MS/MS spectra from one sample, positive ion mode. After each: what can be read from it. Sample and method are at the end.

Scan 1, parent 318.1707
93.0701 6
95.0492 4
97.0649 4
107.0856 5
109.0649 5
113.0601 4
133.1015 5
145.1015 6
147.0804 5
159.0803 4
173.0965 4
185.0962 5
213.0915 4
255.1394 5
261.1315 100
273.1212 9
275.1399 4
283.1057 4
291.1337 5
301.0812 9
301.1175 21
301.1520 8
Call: Ion formula probably C18H24NO4+. The call may need more than this one scan. Some main peaks are unassigned, so the spectrum may be mixed. Observed at 175 s.

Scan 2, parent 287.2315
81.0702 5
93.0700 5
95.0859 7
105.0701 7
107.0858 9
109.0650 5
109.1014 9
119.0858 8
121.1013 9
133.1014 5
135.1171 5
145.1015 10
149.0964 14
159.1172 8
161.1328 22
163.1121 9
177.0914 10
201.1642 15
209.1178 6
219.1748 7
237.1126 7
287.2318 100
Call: Fragments with one fitting formula: 109.1014 C8H13+, 95.0859 C7H11+, 81.0702 C6H9+. Formula: undetermined. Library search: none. Observed at 414 s.

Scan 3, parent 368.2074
89.0599 6 C4H9O2+
94.0653 10 C6H8N+
95.0857 25 C7H11+
102.0551 23 C4H8NO2+
114.0915 5 C6H12NO+
119.0857 5 C9H11+
133.0862 9 C6H13O3+
155.1069 9 C9H15O2+
180.1021 7 C10H14NO2+
187.1121 5 C13H15O+
216.1385 8 C14H18NO+
248.1650 8 C15H22NO2+
259.1328 7 C16H19O3+
276.1604 5 C16H22NO3+ (loss of C3H8O3)
305.1388 7 C17H21O5+ (loss of C2H9NO)
308.1862 100 C17H26NO4+ (loss of C2H4O2)
315.1599 6 C19H23O4+ (loss of 2 H2O + NH3)
333.1334 8
333.1708 9 C19H25O5+ (loss of H2O + NH3)
350.1623 7
351.1447 12
368.2084 88 precursor
Call: C19H30NO6+; most likely C19H29NO6 as [M+H]+. No structure assigned. Observed at 353 s.

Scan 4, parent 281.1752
81.0702 48 C6H9+
107.0858 64 C8H11+
109.0650 50 C7H9O+
117.0701 44 C9H9+
119.0858 53 C9H11+
127.0756 42 C7H11O2+
133.1015 49 C10H13+
135.0807 63 C9H11O+
151.0757 71 C9H11O2+
153.0563 43
161.0965 52 C11H13O+
163.0756 67 C10H11O2+
189.1276 43 C13H17O+ (loss of C3H8O3)
193.0863 48 C11H13O3+ (loss of C5H12O)
199.0524 100
203.1070 44 C13H15O2+ (loss of C3H10O2)
207.1017 42 C12H15O3+ (loss of C4H10O)
221.1175 57 C13H17O3+ (loss of C3H8O)
249.1128 45
249.1493 42 C15H21O3+ (loss of CH4O)
263.1648 62 C16H23O3+ (loss of H2O)
281.1754 58 precursor
Call: The ion is C16H25O4+. Observed at 424 s.

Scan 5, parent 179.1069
81.0702 10 C6H9+ (loss of C5H6O2)
87.0444 11 C4H7O2+ (loss of C7H8)
91.0544 33 C7H7+ (loss of C4H8O2)
93.0702 16 C7H9+ (loss of C4H6O2)
95.0494 12 C6H7O+ (loss of C5H8O)
95.0858 17 C7H11+ (loss of C4H4O2)
97.0650 9 C6H9O+ (loss of C5H6O)
105.0701 27 C8H9+ (loss of C3H6O2)
107.0858 17 C8H11+ (loss of C3H4O2)
109.0651 12 C7H9O+ (loss of C4H6O)
109.1014 16 C8H13+ (loss of C3H2O2)
117.0549 100
119.0858 40 C9H11+ (loss of C2H4O2)
121.0651 37 C8H9O+ (loss of C3H6O)
133.0652 11 C9H9O+ (loss of C2H6O)
133.1015 34 C10H13+ (loss of CH2O2)
137.0600 35 C8H9O2+ (loss of C3H6)
137.0964 39 C9H13O+ (loss of C2H2O)
147.0444 25
151.1123 12 C10H15O+ (loss of CO)
161.0965 22 C11H13O+ (loss of H2O)
179.1069 78 precursor
Call: The ion is C11H15O2+. Observed at 419 s.

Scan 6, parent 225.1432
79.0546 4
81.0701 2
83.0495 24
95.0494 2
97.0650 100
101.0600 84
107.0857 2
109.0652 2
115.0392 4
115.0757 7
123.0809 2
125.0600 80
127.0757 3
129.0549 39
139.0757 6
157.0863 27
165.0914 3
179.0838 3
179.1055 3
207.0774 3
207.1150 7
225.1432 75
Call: Formula: undetermined. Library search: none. Observed at 103 s.

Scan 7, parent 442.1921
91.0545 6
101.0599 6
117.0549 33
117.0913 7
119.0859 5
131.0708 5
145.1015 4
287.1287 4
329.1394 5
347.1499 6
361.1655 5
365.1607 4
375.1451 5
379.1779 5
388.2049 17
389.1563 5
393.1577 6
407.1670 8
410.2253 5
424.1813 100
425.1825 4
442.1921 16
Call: Mass differences fit H2O to 424.1813. Fragments with one fitting formula: 131.0708 C6H11O3+, 119.0859 C9H11+, 117.0913 C6H13O2+, 117.0549 C5H9O3+, 101.0599 C5H9O2+, 91.0545 C7H7+. Formula: undetermined. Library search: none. Observed at 398 s.

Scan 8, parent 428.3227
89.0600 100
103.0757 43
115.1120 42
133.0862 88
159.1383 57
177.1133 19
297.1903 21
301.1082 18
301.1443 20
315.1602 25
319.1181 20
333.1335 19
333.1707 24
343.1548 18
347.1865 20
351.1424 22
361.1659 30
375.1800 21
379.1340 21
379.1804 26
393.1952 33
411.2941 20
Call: The ion is C20H46NO8+. A better scan would help confirm this. Observed at 448 s.

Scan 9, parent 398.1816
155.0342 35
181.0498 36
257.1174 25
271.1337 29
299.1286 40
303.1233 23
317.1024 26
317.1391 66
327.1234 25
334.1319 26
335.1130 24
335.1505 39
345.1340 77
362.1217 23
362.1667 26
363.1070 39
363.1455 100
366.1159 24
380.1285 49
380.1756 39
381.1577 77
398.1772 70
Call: Mass differences fit H2O + NH3 to 363.1455. Fragments with one fitting formula: 155.0342 C7H7O4+. Formula: undetermined. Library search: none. Observed at 261 s.

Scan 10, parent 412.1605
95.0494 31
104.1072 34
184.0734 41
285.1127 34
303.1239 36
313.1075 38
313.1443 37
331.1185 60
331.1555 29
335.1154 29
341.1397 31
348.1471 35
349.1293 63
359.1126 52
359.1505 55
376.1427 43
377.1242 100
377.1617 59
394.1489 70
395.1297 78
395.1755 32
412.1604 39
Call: Mass differences fit H2O to 394.1489, H2O + NH3 to 377.1242. Fragments with one fitting formula: 104.1072 C5H14NO+, 95.0494 C6H7O+. Formula: undetermined. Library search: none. Observed at 249 s.

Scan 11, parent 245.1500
84.0447 13 C4H6NO+
86.0968 11 C5H12N+
93.0703 9 C7H9+
97.0110 8
97.0650 9 C6H9O+
111.0920 11 C6H11N2+
116.0708 14 C5H10NO2+
125.0599 8 C7H9O2+
126.0558 13 C6H8NO2+
138.0550 13
144.0661 10 C6H10NO3+
157.1012 10
158.0818 9 C7H12NO3+ (loss of C4H9NO)
167.0904 17
185.1008 52
186.1005 34
199.1110 9
203.1033 12 C8H15N2O4+ (loss of C3H6)
227.0471 10
227.1066 12
230.0911 21
245.1513 100 precursor
Call: Ion formula probably C11H21N2O4+. This ion alone may not settle the call. Observed at 59 s.

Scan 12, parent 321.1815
83.0858 14 C6H11+
107.0857 8 C8H11+
108.0809 43 C7H10N+
125.0963 10 C8H13O+
126.0915 30 C7H12NO+
136.0759 15 C8H10NO+
150.0916 59 C9H12NO+
168.1022 71 C9H14NO2+
178.0865 46 C10H12NO2+
196.0973 19 C10H14NO3+
215.1076 9 C14H15O2+
215.1279 100 C11H19O4+
229.0970 22
243.1388 8 C16H19O2+ (loss of CH6N2O2)
247.1100 16
257.1532 12
261.1502 8
275.1734 27
285.1495 10
289.1191 19
293.1868 8 C16H25N2O3+ (loss of CO)
303.1698 27
Call: C17H25N2O4+; most likely C17H24N2O4 as [M+H]+. No structure assigned. Observed at 363 s.

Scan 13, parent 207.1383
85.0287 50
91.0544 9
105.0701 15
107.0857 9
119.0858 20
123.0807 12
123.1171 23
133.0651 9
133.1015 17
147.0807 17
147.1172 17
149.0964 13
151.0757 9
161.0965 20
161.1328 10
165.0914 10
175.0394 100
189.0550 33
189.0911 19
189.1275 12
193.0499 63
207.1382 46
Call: The ion is C13H19O2+. Observed at 355 s.

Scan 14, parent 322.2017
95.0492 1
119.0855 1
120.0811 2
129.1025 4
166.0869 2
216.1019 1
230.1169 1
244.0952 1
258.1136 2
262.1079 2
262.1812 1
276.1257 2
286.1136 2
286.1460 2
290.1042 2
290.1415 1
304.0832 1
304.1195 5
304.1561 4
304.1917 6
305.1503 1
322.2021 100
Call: Ion formula probably C18H28NO4+. Observed at 241 s.

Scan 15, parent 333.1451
93.0701 3
107.0858 3
121.0651 3
145.1014 3
157.1016 3
160.1123 4
171.1171 3
185.1328 3
188.1071 7 C12H14NO+
216.1024 8 C13H14NO2+
219.1150 3
227.1431 3
228.1023 7 C14H14NO2+
258.1156 3
269.1542 4
273.1243 17 C15H17N2O3+ (loss of C2H4O2)
287.1648 5
297.1489 3
301.1190 100 C16H17N2O4+ (loss of CH4O)
301.9004 10
315.1235 3
315.1601 8
Call: C17H21N2O5+; most likely C17H20N2O5 as [M+H]+. No structure assigned. Observed at 384 s.

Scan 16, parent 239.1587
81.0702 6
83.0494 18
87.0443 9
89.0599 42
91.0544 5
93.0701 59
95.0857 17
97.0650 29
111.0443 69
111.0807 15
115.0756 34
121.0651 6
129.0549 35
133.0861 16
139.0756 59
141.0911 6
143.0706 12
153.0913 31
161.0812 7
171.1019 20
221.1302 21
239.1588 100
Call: Fragments with one fitting formula: 133.0861 C6H13O3+, 95.0857 C7H11+, 93.0701 C7H9+, 91.0544 C7H7+, 89.0599 C4H9O2+, 81.0702 C6H9+. Formula: undetermined. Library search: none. Observed at 161 s.

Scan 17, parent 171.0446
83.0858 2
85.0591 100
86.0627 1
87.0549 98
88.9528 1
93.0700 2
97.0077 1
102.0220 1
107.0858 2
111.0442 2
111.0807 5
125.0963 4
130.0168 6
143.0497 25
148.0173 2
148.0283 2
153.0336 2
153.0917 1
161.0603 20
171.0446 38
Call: Mass differences fit CO to 143.0497. Formula: undetermined. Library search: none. Observed at 50 s.

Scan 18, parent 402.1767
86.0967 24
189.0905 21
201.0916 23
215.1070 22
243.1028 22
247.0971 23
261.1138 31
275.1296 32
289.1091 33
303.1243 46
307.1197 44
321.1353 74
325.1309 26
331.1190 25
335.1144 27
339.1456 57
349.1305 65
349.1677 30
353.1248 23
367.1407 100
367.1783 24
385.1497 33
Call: The ion is C18H28NO9+. Observed at 281 s.

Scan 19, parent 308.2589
84.0811 6 C5H10N+
86.0603 6 C4H8NO+
87.0443 15 C4H7O2+
98.0602 15 C5H8NO+
102.0552 9 C4H8NO2+
104.0708 68 C4H10NO2+
116.0708 41 C5H10NO2+
123.0807 4 C8H11O+
151.0757 26 C9H11O2+
152.0791 25
152.1067 5 C9H14NO+
166.1594 5 C11H20N+
170.1179 44 C9H16NO2+
172.1336 42 C9H18NO2+
184.1336 20 C10H18NO2+
190.1311 9
207.1383 6 C13H19O2+
208.1418 17
238.1807 33 C14H24NO2+ (loss of C5H10)
240.1963 85 C14H26NO2+ (loss of C5H8)
290.1810 6
308.2591 100 precursor
Call: Ion formula probably C19H34NO2+. Observed at 427 s.

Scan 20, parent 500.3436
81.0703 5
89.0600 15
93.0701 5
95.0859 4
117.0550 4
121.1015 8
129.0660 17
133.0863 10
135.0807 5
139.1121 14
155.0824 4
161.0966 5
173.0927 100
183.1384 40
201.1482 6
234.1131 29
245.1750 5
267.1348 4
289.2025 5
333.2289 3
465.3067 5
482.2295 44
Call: The ion is C23H50NO10+. A better scan would help confirm this. Some main peaks are unassigned, so the spectrum may be mixed. Observed at 417 s.

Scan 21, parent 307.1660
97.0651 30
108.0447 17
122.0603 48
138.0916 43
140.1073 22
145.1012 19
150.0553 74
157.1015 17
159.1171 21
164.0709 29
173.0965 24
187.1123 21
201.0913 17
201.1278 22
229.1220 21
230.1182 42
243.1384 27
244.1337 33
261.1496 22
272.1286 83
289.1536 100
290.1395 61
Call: Mass differences fit NH3 to 290.1395, H2O + NH3 to 272.1286. Fragments with one fitting formula: 159.1171 C12H15+, 157.1015 C12H13+, 145.1012 C11H13+, 140.1073 C8H14NO+, 138.0916 C8H12NO+, 122.0603 C7H8NO+, 108.0447 C6H6NO+, 97.0651 C6H9O+. Formula: undetermined. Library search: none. Observed at 342 s.

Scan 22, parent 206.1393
75.0445 13 C3H7O2+
86.0603 4 C4H8NO+
87.0443 5 C4H7O2+
88.0762 2 C4H10NO+
96.0445 2 C5H6NO+
97.0288 5 C5H5O2+
98.0602 6 C5H8NO+
99.0443 6 C5H7O2+
112.0760 2 C6H10NO+ (loss of C3H10O3)
114.0553 16
118.0865 15 C5H12NO2+ (loss of C4H8O2)
126.0553 4 C6H8NO2+ (loss of C3H12O2)
128.0711 3 C6H10NO2+ (loss of C3H10O2)
142.0864 3 C7H12NO2+ (loss of C2H8O2)
147.0655 9 C6H11O4+ (loss of C3H9N)
156.0658 17
156.1022 3 C8H14NO2+ (loss of CH6O2)
174.0774 4
174.1128 10 C8H16NO3+ (loss of CH4O)
183.0069 7
188.1074 6
206.1391 100 precursor
Call: The ion is C9H20NO4+. Observed at 63 s.

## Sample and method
Source given for the study: environmental samples
Acquired on: Q Exactive
Study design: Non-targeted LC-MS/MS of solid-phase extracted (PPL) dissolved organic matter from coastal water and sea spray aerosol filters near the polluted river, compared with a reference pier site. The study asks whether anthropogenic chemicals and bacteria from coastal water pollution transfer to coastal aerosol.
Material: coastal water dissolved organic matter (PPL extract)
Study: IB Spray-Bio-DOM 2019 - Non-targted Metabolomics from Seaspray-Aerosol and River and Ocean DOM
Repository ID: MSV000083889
